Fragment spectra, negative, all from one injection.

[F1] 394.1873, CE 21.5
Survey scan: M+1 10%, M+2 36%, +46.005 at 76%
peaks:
  334.1662: 100  # C18H24NO5- loss of C2H4O2
  394.1867: 67  # C20H28NO7- (precursor)
  337.1167: 14  # C16H19NO7-•
  163.0325: 14
  99.0073: 10
  69.0238: 10
  164.0359: 5
  112.0024: 4
  294.1715: 4
  358.1658: 4
  338.1245: 4
  309.1222: 3
  154.0139: 3
  376.1759: 3
  351.1695: 2
  358.0902: 2
ID: Tentative composition C20H28NO7-. RT = 1.3 min

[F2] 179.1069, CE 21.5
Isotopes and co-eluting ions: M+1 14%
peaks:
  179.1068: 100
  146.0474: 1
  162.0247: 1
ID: Reads as inorganic or metal-containing ion. A better scan would help confirm this. RT = 1.2 min

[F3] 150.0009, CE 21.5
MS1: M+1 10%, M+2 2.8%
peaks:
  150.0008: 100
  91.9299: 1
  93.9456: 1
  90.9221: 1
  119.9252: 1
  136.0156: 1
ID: Reads as inorganic or metal-containing ion. RT = 1.2 min

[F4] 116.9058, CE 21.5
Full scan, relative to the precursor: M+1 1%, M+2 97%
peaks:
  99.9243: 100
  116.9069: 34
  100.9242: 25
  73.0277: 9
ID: Reads as inorganic or metal-containing ion. A better scan would help confirm this. RT = 1.2 min

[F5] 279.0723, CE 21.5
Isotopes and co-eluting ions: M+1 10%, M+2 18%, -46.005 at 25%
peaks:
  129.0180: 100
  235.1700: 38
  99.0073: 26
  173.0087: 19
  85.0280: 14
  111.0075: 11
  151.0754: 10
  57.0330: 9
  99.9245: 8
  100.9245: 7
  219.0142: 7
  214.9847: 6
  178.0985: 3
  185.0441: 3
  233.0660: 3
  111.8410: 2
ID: The ion is C10H15O9-. RT = 1.2 min

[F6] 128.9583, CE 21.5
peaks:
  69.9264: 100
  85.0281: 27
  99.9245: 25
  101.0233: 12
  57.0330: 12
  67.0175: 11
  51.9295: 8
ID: Reads as inorganic or metal-containing ion. A better scan would help confirm this. RT = 1.2 min

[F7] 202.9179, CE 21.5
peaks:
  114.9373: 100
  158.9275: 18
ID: Reads as inorganic or metal-containing ion. RT = 1.2 min

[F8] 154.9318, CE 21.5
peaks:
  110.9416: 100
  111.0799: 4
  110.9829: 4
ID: Reads as inorganic or metal-containing ion. RT = 1.2 min

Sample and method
Species: Solanum lycopersicum
MS platform: Thermo Q Exactive Plus Orbitrap
Strain: Moneymaker
Method: C30 reversed phase, negative mode
Material: roots
Treatment: control (no waterlogging)
Extract: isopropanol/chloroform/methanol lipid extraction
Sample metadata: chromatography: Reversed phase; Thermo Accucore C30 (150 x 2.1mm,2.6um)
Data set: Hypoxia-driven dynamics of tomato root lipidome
